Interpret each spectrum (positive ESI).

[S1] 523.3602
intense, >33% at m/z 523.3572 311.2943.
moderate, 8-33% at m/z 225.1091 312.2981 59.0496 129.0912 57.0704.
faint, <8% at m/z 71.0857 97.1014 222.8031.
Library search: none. No confident formula. Low-mass fragments fit 129.0912 C7H13O2+, 97.1014 C7H13+, 71.0857 C5H11+, 59.0496 C3H7O+, 57.0704 C4H9+. Retention time: 534 s.

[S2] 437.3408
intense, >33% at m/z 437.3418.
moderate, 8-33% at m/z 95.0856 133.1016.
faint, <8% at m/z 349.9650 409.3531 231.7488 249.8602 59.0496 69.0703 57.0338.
Ion formula probably C30H45O2+. Retention time: 534 s.
Peak assignments: 437.3418 C30H45O2+ (precursor); 133.1016 C10H13+; 95.0856 C7H11+; 69.0703 C5H9+; 59.0496 C3H7O+; 57.0338 C3H5O+

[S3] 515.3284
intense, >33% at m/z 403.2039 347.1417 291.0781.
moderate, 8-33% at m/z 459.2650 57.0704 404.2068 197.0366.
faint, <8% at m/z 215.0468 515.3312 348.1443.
C31H48O4P+; most likely C31H47O4P as [M+H]+. No structure assigned. Retention time: 535 s.
Peak assignments: 515.3312 C31H48O4P+ (precursor); 459.2650 C27H40O4P+ (C4H8 lost); 403.2039 C23H32O4P+; 347.1417 C19H24O4P+; 291.0781 C15H16O4P+; 197.0366 C9H10O3P+; 57.0704 C4H9+

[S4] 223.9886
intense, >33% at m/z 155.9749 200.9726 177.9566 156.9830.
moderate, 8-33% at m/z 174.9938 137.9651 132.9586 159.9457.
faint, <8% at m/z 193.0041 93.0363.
Reads as inorganic or metal-containing ion. Retention time: 541 s.

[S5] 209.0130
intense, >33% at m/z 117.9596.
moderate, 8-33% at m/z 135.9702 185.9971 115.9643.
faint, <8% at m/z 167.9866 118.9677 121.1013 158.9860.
Reads as inorganic or metal-containing ion. Retention time: 556 s.

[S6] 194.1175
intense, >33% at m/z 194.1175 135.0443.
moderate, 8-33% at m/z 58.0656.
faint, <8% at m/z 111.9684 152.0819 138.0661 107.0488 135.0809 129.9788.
[M]+ of C11H16NO2; best candidate, uncertain: (4-carboxyphenyl)methyl-trimethylazanium, C[N+](C)(C)Cc1ccc(C(=O)O)cc1. Retention time: 534 s.
Peak assignments: 194.1175 C11H16NO2+ (precursor); 135.0443 C8H7O2+ (C3H9N lost); 58.0656 C3H8N+
Ranked candidates for C11H16NO2 [M]+: (4-carboxyphenyl)methyl-trimethylazanium, C[N+](C)(C)Cc1ccc(C(=O)O)cc1 58%; (3-carboxyphenyl)methyl-trimethylazanium, C[N+](C)(C)Cc1cccc(C(=O)O)c1 6%; none of these 36%

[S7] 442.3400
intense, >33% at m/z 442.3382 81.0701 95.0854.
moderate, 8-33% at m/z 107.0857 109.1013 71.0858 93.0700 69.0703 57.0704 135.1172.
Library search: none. No confident formula. Low-mass fragments fit 135.1172 C10H15+, 109.1013 C8H13+, 107.0857 C8H11+, 95.0854 C7H11+, 93.0700 C7H9+, 81.0701 C6H9+, 71.0858 C5H11+, 69.0703 C5H9+, 57.0704 C4H9+. Retention time: 539 s.

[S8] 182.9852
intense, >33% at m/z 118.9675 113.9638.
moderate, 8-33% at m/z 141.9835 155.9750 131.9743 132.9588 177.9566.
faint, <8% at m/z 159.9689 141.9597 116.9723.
Reads as inorganic or metal-containing ion. Retention time: 551 s.

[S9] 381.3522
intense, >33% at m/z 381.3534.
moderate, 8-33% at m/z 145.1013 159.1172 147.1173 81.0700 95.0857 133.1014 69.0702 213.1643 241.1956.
C28H45+; most likely C28H48O2 as [M+H-2H2O]+. No structure assigned. Class: Steroids and steroid derivatives. Retention time: 527 s.
Peak assignments: 381.3534 C28H45+ (precursor); 241.1956 C18H25+; 213.1643 C16H21+; 159.1172 C12H15+; 147.1173 C11H15+; 145.1013 C11H13+; 133.1014 C10H13+; 95.0857 C7H11+; 81.0700 C6H9+; 69.0702 C5H9+

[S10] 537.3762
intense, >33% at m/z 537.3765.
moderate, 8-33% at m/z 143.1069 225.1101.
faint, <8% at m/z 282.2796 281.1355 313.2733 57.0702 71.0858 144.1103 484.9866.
Ion formula probably C29H54NaO7+. Retention time: 545 s.
Peak assignments: 537.3765 C29H54NaO7+ (precursor); 313.2733 C19H37O3+; 281.1355 C13H22NaO5+; 225.1101 C10H18NaO4+; 143.1069 C8H15O2+; 71.0858 C5H11+; 57.0702 C4H9+

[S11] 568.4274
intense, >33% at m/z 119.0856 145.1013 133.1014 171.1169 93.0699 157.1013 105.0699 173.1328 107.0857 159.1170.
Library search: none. Tentative formulas, best first: C36H59NO2P+ (score 0.14, explains 100%). Low-mass fragments fit 173.1328 C13H17+, 171.1169 C13H15+, 159.1170 C12H15+, 157.1013 C12H13+, 145.1013 C11H13+, 133.1014 C10H13+, 119.0856 C9H11+, 107.0857 C8H11+, 105.0699 C8H9+, 93.0699 C7H9+. Retention time: 538 s.

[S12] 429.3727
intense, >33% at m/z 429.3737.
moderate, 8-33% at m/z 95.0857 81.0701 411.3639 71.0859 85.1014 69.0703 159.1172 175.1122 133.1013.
Tentatively CCC(CCC(C)C1CCC2C3C(=O)C=C4CC(O)CCC4(C)C3CCC12C)C(C)C or a related isomer (C29H48O2, [M+H]+). Retention time: 553 s.
Peak assignments: 429.3737 C29H49O2+ (precursor); 411.3639 C29H47O+ (H2O lost); 175.1122 C12H15O+; 159.1172 C12H15+; 133.1013 C10H13+; 95.0857 C7H11+; 85.1014 C6H13+; 81.0701 C6H9+; 71.0859 C5H11+; 69.0703 C5H9+
Ranked candidates for C29H48O2 [M+H]+: CCC(CCC(C)C1CCC2C3C(=O)C=C4CC(O)CCC4(C)C3CCC12C)C(C)C 28%; Stigmastane-3,6-dione, CCC(CCC(C)C1CCC2C3CC(=O)C4CC(=O)CCC4(C)C3CCC12C)C(C)C 8%; CCC(CCC(C)C1CCC2C3C(C=O)=C4CC(O)CCC4(C)C3CCC12C)C(C)C 4%; CCC(CCC(C)C1CCC2C3C(=O)C(=O)C4CCCCC4(C)C3CCC12C)C(C)C 3%; none of these 57%

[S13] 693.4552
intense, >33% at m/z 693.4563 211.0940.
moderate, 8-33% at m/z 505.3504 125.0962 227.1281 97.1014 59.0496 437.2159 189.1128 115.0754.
Ion formula probably C37H66NaO10+. Retention time: 533 s.
Peak assignments: 693.4563 C37H66NaO10+ (precursor); 437.2159 C21H34NaO8+; 227.1281 C12H19O4+; 211.0940 C9H16NaO4+; 189.1128 C9H17O4+; 125.0962 C8H13O+; 115.0754 C6H11O2+; 97.1014 C7H13+; 59.0496 C3H7O+

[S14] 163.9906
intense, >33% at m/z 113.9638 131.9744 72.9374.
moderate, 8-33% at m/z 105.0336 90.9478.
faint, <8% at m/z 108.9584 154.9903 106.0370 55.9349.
Reads as inorganic or metal-containing ion. Retention time: 542 s.

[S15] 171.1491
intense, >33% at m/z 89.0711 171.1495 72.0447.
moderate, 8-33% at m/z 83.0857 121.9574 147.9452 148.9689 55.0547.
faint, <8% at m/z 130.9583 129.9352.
C9H19N2O+; most likely C9H18N2O as [M+H]+. No structure assigned. Retention time: 550 s.
Peak assignments: 171.1495 C9H19N2O+ (precursor); 89.0711 C3H9N2O+ (C6H10 lost); 83.0857 C6H11+ (C3H8N2O lost); 72.0447 C3H6NO+ (C6H13N lost); 55.0547 C4H7+
Ranked candidates for C9H18N2O [M+H]+: 3-Cyclohexyl-1,1-dimethylurea, CN(C)C(=O)NC1CCCCC1 27%; none of these 73%

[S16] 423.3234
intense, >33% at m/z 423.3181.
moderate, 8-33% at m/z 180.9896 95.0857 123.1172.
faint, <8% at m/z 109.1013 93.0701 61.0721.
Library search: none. No confident formula. Low-mass fragments fit 123.1172 C9H15+, 109.1013 C8H13+, 95.0857 C7H11+, 93.0701 C7H9+. Retention time: 552 s.

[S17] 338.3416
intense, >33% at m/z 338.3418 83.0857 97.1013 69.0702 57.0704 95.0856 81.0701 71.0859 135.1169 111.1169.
C22H44NO+; most likely C22H43NO as [M+H]+. No structure assigned. Retention time: 544 s.
Peak assignments: 338.3418 C22H44NO+ (precursor); 135.1169 C10H15+; 111.1169 C8H15+; 97.1013 C7H13+; 95.0856 C7H11+; 83.0857 C6H11+; 81.0701 C6H9+; 71.0859 C5H11+; 69.0702 C5H9+; 57.0704 C4H9+

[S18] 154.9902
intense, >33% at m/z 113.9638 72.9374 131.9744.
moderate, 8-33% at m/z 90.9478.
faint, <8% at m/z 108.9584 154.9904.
Reads as inorganic or metal-containing ion. Retention time: 540 s.

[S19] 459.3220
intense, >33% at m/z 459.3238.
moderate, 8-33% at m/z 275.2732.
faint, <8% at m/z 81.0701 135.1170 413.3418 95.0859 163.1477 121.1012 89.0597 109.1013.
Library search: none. No confident formula. Low-mass fragments fit 163.1477 C12H19+, 135.1170 C10H15+, 121.1012 C9H13+, 109.1013 C8H13+, 95.0859 C7H11+, 89.0597 C4H9O2+, 81.0701 C6H9+. Retention time: 527 s.

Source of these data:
Organism: Homo sapiens
Acquired on: Q Exactive
Study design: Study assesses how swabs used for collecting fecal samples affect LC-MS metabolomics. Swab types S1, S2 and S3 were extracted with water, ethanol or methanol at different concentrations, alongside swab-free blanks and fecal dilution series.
Sample metadata: extract: 50% ethanol; material: feces; method: C18 RP-UHPLC Q Exactive positive; swab type: S3
Study: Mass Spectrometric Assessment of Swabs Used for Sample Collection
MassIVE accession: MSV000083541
